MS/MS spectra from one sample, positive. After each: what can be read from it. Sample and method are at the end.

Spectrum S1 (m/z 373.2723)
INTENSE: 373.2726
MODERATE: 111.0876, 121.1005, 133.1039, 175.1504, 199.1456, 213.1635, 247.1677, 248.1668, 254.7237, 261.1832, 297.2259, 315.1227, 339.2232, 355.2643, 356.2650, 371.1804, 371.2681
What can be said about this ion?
Best ion formula, uncertain: C24H37O3+. This scan alone may not settle the call. It comes off at 4.1 min.

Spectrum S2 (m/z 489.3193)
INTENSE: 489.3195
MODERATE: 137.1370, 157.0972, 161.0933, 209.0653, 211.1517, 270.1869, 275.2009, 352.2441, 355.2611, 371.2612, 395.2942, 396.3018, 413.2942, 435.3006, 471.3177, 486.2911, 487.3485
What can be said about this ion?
Best ion formula, uncertain: C29H45O6+. This scan alone may not settle the call. Much of the strong signal is not assigned to this ion. It comes off at 4.5 min.

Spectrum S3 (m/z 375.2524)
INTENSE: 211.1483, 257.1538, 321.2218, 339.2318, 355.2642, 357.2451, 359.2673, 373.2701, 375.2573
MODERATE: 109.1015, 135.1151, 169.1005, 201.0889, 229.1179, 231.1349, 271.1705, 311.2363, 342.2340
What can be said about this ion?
Losses from the precursor: 2 H2O to 339.2318, CH2O2 + H2O to 311.2363. By mass alone: 169.1005 C13H13+. It comes off at 4.6 min.

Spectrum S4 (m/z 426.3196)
INTENSE: 373.2730 [C24H37O3+]
MODERATE: 135.1182, 159.1161 [C12H15+], 161.1328 [C12H17+], 261.1844, 353.2474, 355.2594, 356.2450, 374.2762, 424.2951
FAINT: 145.0992, 147.1139, 165.1299, 177.0540 [C10H9O3+], 181.1219 [C11H17O2+], 211.1479 [C16H19+], 335.2355, 391.2810
Which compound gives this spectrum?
[M+NH4]+ of C24H40O5; a weak lead is cholic acid, CC(CCC(=O)O)C1CCC2C3C(O)CC4CC(O)CCC4(C)C3CC(O)C12C or something close to it. Confidence 0.50. It comes off at 4.8 min.
Possible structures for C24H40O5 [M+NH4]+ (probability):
- Muricholic acid, CC(CCC(=O)O)C1CCC2C3C(O)C(O)C4CC(O)CCC4(C)C3CCC12C (9%)
- cholic acid, CC(CCC(=O)O)C1CCC2C3C(O)CC4CC(O)CCC4(C)C3CC(O)C12C (5%)
- not listed (86%)

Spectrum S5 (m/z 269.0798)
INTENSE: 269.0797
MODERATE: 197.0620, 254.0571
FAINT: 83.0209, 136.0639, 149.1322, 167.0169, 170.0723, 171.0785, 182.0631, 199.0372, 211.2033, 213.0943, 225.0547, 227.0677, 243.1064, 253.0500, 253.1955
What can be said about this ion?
Best ion formula, uncertain: C16H13O4+. It comes off at 4.9 min.

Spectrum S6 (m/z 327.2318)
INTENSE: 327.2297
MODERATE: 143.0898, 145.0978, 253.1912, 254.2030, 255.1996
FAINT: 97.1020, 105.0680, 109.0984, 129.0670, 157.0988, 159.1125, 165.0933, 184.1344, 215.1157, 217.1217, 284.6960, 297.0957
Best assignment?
Best ion formula, uncertain: C22H31O2+. It comes off at 5.0 min.

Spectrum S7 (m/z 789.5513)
INTENSE: 327.2312 [C22H31O2+], 345.2423 [C22H33O3+]
MODERATE: 159.1179, 253.1954, 328.2329, 355.2629 [C24H35O2+], 363.2524 [C22H35O4+], 373.2753, 789.5465 [C46H77O10+ precursor]
FAINT: 173.1312 [C13H17+], 177.1233, 217.1197, 254.1983, 309.2205 [C22H29O+], 327.1830, 329.2343, 346.2492, 381.2702
Which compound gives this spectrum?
Best ion formula, uncertain: C46H77O10+. This scan alone may not settle the call. Confidence 0.69. It comes off at 5.0 min.
Possible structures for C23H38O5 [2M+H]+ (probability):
- Norcholic acid, CC(CC(=O)O)C1CCC2C3C(O)CC4CC(O)CCC4(C)C3CC(O)C12C (24%)
- Noravicholic acid, CC(CC(=O)O)C1C(O)CC2C3C(O)CC4CC(O)CCC4(C)C3CCC21C (6%)
- not listed (70%)

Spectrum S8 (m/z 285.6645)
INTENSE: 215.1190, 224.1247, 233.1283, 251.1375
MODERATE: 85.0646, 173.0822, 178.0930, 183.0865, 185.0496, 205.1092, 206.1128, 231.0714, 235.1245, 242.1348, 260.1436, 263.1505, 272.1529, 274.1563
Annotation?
By mass alone: 85.0646 C5H9O+. It comes off at 5.0 min.

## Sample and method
Organism: Mus musculus
Mass spectrometer: maXis
Dataset: CalTech murine model autism study
